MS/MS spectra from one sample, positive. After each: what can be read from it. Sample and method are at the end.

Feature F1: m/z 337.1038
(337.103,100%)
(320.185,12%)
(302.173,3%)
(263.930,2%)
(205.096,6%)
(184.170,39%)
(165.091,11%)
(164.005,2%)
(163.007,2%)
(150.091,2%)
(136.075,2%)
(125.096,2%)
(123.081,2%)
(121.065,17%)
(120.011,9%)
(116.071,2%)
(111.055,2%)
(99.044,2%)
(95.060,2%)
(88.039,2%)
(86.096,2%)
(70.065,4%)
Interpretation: Composition C18H18NaO5+; not identified further. Another ion of the same compound would help confirm this. It comes off at 1.4 min.

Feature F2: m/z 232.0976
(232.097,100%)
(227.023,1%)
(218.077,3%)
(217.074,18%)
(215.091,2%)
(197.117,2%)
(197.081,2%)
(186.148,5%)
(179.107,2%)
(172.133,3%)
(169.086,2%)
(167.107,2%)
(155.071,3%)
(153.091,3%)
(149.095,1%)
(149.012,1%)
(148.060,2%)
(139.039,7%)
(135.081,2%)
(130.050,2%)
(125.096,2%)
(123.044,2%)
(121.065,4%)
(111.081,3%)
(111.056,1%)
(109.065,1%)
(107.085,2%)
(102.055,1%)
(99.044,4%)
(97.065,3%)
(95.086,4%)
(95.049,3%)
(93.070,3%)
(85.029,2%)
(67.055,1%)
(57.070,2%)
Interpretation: Small ions: 111.056 C5H7N2O+, 107.085 C8H11+, 95.086 C7H11+, 93.070 C7H9+, 85.029 C4H5O2+, 67.055 C5H7+, 57.070 C4H9+. Candidate ion formulas, none certain: C13H14NO3+ (score 0.41, explains 77%). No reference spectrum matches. It comes off at 1.4 min.

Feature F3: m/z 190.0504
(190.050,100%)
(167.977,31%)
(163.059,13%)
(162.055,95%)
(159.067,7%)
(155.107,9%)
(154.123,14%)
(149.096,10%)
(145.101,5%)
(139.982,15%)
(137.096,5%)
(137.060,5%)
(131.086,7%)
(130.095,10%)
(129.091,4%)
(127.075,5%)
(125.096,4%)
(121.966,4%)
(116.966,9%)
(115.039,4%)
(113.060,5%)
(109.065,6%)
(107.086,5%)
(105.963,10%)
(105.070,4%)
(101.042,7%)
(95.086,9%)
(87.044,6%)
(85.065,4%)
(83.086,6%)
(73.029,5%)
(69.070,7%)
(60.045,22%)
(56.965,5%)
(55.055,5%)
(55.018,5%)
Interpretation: C10H8NO3+; most likely C10H7NO3 as [M+H]+. No structure assigned. It comes off at 1.4 min.

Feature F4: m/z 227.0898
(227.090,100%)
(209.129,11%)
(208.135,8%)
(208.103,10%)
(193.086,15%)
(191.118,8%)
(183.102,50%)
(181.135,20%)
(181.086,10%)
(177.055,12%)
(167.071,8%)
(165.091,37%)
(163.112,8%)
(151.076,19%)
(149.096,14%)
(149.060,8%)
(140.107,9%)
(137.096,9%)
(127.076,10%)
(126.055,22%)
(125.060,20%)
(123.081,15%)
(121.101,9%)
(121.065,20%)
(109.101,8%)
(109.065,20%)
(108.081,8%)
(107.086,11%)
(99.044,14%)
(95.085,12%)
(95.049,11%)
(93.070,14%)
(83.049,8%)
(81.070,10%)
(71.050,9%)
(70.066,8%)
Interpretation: Small ions: 121.101 C9H13+, 109.101 C8H13+, 108.081 C7H10N+, 107.086 C8H11+, 95.085 C7H11+, 93.070 C7H9+, 81.070 C6H9+, 71.050 C4H7O+, 70.066 C4H8N+. Often a marker: 70.066 (proline immonium); isomers are possible. No formula scored well. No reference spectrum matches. It comes off at 1.4 min.

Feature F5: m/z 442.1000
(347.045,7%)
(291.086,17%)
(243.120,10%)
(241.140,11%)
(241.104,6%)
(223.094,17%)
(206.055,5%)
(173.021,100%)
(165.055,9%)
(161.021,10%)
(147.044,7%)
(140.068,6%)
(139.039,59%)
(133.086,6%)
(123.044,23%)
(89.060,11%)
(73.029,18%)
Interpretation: Small ions: 89.060 C4H9O2+, 73.029 C3H5O2+. No formula scored well. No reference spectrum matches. It comes off at 1.4 min.

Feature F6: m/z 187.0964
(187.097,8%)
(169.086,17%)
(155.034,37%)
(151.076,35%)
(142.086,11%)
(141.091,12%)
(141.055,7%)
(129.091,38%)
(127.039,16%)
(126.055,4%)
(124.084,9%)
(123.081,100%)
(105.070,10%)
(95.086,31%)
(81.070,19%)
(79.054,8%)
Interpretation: C9H15O4+; most likely C9H14O4 as [M+H]+. No structure assigned. Confidence 0.86. It comes off at 1.4 min.
Annotated peaks: 79.054: C6H7+ | 81.070: C6H9+ | 95.086: C7H11+ loss of C2H4O4 | 105.070: C8H9+ loss of CH6O4 | 123.081: C8H11O+ loss of CH2O2 + H2O | 127.039: C6H7O3+ loss of C3H8O | 129.091: C7H13O2+ loss of C2H2O2 | 141.055: C7H9O3+ loss of C2H6O | 141.091: C8H13O2+ loss of CH2O2 | 151.076: C9H11O2+ loss of 2 H2O | 169.086: C9H13O3+ loss of H2O | 187.097: C9H15O4+ precursor

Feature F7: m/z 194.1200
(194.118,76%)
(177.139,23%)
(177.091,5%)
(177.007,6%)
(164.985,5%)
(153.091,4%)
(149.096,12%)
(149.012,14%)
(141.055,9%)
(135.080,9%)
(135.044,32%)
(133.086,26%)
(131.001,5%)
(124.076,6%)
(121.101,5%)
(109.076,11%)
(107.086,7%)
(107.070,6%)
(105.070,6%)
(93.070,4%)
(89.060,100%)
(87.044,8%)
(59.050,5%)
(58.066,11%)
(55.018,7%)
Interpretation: C11H16NO2+; most likely C11H15NO2 as [M+H]+. No structure assigned. Confidence 0.81. It comes off at 1.5 min.
Annotated peaks: 55.018: C3H3O+ | 58.066: C3H8N+ | 59.050: C3H7O+ | 87.044: C4H7O2+ | 93.070: C7H9+ | 105.070: C8H9+ loss of C3H7NO2 | 107.086: C8H11+ loss of C3H5NO2 | 121.101: C9H13+ loss of C2H3NO2 | 124.076: C7H10NO+ loss of C4H6O | 135.044: C8H7O2+ loss of C3H9N | 135.080: C9H11O+ loss of C2H5NO | 149.096: C10H13O+ loss of CH3NO | 153.091: C9H13O2+ loss of C2H3N | 177.091: C11H13O2+ loss of NH3 | 194.118: C11H16NO2+ precursor

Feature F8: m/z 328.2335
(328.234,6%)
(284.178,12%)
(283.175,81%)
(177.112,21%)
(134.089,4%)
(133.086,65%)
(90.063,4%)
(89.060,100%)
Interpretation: Tentatively CCOCCOCCOCCOCCOCCOCCO (C14H30O7, [M+NH4]+). Likely class: Organooxygen compounds. Confidence 0.62. It comes off at 1.5 min.
Annotated peaks: 89.060: C4H9O2+ | 133.086: C6H13O3+ | 177.112: C8H17O4+ | 283.175: C12H27O7+ loss of C2H7N | 328.234: C14H34NO7+ precursor
Possible structures for C14H30O7 [M+NH4]+ (probability): CCOCCOCCOCCOCCOCCOCCO, p=0.62 | something else, p=0.38

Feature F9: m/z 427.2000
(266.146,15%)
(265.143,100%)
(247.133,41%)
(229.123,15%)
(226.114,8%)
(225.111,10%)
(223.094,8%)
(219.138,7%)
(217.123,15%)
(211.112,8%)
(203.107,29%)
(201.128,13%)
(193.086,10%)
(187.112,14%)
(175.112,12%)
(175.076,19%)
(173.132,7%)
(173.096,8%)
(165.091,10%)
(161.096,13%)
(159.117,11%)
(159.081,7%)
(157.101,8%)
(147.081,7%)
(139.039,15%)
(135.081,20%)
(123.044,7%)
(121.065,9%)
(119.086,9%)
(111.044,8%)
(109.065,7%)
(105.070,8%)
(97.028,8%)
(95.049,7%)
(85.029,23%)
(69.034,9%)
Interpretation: Small ions: 173.132 C13H17+, 159.117 C12H15+, 157.101 C12H13+, 119.086 C9H11+, 105.070 C8H9+, 85.029 C4H5O2+. Candidate ion formulas, none certain: C20H32N2O6P+ (score 0.10, explains 100%). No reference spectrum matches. It comes off at 1.5 min.

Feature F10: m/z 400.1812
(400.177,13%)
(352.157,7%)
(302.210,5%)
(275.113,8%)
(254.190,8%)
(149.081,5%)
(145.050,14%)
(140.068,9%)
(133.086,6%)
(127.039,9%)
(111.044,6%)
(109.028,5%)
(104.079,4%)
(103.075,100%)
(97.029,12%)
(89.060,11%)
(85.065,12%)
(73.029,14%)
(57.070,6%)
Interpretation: Tentative composition C15H30NO11+. Confidence 0.71. It comes off at 1.5 min.
Annotated peaks: 57.070: C4H9+ | 73.029: C3H5O2+ | 85.065: C5H9O+ | 89.060: C4H9O2+ | 97.029: C5H5O2+ | 103.075: C5H11O2+ | 109.028: C6H5O2+ | 111.044: C6H7O2+ | 127.039: C6H7O3+ | 133.086: C6H13O3+ | 145.050: C6H9O4+ | 149.081: C6H13O4+ | 275.113: C12H19O7+
Possible structures for C15H26O11 [M+NH4]+ (probability): C=CCOC1C(OC2(CO)OC(CO)C(O)C2O)OC(CO)C(O)C1O, p=0.17 | C=CCOC1OC(CO)C(OC2OC(CO)C(O)C(O)C2O)C(O)C1O, p=0.08 | CC=COCC1OC(OC2(CO)OC(CO)C(O)C2O)C(O)C(O)C1O, p=0.07 | C=CCOCC1OC(OC2(CO)OC(CO)C(O)C2O)C(O)C(O)C1O, p=0.04 | something else, p=0.64

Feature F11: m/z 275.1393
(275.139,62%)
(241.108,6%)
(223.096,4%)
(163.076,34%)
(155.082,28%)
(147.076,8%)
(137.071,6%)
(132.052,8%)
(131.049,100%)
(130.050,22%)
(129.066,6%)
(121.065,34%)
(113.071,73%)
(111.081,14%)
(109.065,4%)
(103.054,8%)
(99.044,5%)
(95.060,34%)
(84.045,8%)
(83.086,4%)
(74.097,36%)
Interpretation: C15H19N2O3+; most likely C15H18N2O3 as [M+H]+. No structure assigned. Confidence 0.84. It comes off at 1.5 min.
Annotated peaks: 74.097: C4H12N+ | 83.086: C6H11+ | 84.045: C4H6NO+ | 95.060: C5H7N2+ | 99.044: C5H7O2+ | 103.054: C8H7+ | 109.065: C7H9O+ | 111.081: C7H11O+ | 113.071: C5H9N2O+ | 121.065: C8H9O+ | 129.066: C5H9N2O2+ | 130.050: C5H8NO3+ | 131.049: C9H7O+ | 137.071: C7H9N2O+ | 147.076: C5H11N2O3+ | 155.082: C7H11N2O2+ | 163.076: C10H11O2+ | 275.139: C15H19N2O3+ precursor
Possible structures for C15H18N2O3 [M+H]+ (probability): COc1cc(C=CCOCCc2cnc[nH]2)ccc1O (in silico), p=0.13 | something else, p=0.87

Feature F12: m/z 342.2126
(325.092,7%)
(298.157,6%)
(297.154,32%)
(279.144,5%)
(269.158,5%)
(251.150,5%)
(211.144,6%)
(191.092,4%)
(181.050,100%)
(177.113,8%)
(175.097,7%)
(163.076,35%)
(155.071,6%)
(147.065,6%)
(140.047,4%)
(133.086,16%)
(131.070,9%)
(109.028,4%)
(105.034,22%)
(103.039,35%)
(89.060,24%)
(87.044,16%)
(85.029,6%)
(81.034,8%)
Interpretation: C14H32NO8+; most likely C14H28O8 as [M+NH4]+. No structure assigned. Confidence 0.86. It comes off at 1.5 min.
Annotated peaks: 81.034: C5H5O+ | 85.029: C4H5O2+ | 87.044: C4H7O2+ | 89.060: C4H9O2+ | 103.039: C4H7O3+ | 105.034: C7H5O+ | 109.028: C6H5O2+ | 131.070: C6H11O3+ | 133.086: C6H13O3+ | 147.065: C6H11O4+ | 155.071: C8H11O3+ | 163.076: C10H11O2+ | 175.097: C8H15O4+ | 177.113: C8H17O4+ | 181.050: C9H9O4+ | 251.150: C11H23O6+ loss of C3H9NO2 | 269.158: C11H25O7+ loss of C3H7NO | 279.144: C12H23O7+ loss of C2H9NO | 297.154: C12H25O8+ loss of C2H7N
Possible structures for C14H28O8 [M+NH4]+ (probability): CCOC(=O)COCCOCCOCCOCCOCCO, p=0.12 | something else, p=0.88

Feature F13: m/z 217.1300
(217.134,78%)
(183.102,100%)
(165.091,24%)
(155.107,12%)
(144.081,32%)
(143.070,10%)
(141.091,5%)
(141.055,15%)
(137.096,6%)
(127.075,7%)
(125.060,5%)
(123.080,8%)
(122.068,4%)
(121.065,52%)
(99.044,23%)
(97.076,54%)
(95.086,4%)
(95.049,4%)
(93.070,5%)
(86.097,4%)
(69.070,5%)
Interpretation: Small ions: 97.076 C5H9N2+, 93.070 C7H9+. No formula scored well. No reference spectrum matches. It comes off at 1.5 min.

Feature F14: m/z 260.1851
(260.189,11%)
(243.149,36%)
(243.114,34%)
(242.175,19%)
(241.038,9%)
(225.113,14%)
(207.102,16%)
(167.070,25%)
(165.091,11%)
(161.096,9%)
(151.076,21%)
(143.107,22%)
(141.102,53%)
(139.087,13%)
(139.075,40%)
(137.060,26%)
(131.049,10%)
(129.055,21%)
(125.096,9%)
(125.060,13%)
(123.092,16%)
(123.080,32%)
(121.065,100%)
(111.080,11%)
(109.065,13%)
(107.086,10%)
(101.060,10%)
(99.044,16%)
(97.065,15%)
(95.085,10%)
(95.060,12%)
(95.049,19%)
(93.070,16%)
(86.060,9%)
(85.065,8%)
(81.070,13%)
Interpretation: Tentative composition C13H26NO4+. Confidence 0.83. It comes off at 1.5 min.
Annotated peaks: 81.070: C6H9+ | 85.065: C5H9O+ | 86.060: C4H8NO+ | 93.070: C7H9+ | 95.049: C6H7O+ | 95.085: C7H11+ | 97.065: C6H9O+ | 99.044: C5H7O2+ | 101.060: C5H9O2+ | 107.086: C8H11+ | 109.065: C7H9O+ | 111.080: C7H11O+ | 121.065: C8H9O+ | 123.080: C8H11O+ | 125.060: C7H9O2+ | 125.096: C8H13O+ | 129.055: C6H9O3+ | 131.049: C9H7O+ | 137.060: C8H9O2+ | 139.075: C8H11O2+ | 143.107: C8H15O2+ | 161.096: C11H13O+ loss of C2H13NO3 | 165.091: C10H13O2+ loss of C3H13NO2 | 242.175: C13H24NO3+ loss of H2O

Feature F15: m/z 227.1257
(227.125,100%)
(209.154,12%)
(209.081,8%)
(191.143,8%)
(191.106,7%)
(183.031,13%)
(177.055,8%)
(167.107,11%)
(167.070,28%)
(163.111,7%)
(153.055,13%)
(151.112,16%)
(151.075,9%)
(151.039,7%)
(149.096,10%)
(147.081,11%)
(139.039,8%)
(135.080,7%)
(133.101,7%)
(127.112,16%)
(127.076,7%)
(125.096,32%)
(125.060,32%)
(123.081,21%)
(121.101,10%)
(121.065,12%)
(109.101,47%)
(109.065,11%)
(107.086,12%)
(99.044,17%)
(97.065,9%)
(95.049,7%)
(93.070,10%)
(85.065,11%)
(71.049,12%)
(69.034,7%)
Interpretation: Candidate ion formulas, none certain: C10H20NaO4+ (score 0.14, explains 80%). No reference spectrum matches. It comes off at 1.6 min.

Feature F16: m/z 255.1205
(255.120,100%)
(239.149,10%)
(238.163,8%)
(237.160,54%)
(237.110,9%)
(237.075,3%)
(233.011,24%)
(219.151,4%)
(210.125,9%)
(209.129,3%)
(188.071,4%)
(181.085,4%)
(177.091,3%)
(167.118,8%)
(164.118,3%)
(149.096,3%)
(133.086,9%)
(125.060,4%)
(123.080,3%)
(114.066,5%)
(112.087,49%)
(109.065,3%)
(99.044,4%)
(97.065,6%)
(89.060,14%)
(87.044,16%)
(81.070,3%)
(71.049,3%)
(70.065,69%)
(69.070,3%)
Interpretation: Neutral losses: H2O to 237.110. Small ions: 89.060 C4H9O2+, 87.044 C4H7O2+, 70.065 C4H8N+. Often a marker: 89.060 (polyethylene glycol unit), 70.065 (proline immonium); isomers are possible. No formula scored well. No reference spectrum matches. It comes off at 1.6 min.

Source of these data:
Organism: Homo sapiens
Instrument: Q Exactive
Extract: ethanol-water (9:1)
Material: feces
Method: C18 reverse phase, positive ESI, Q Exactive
Time: day 8
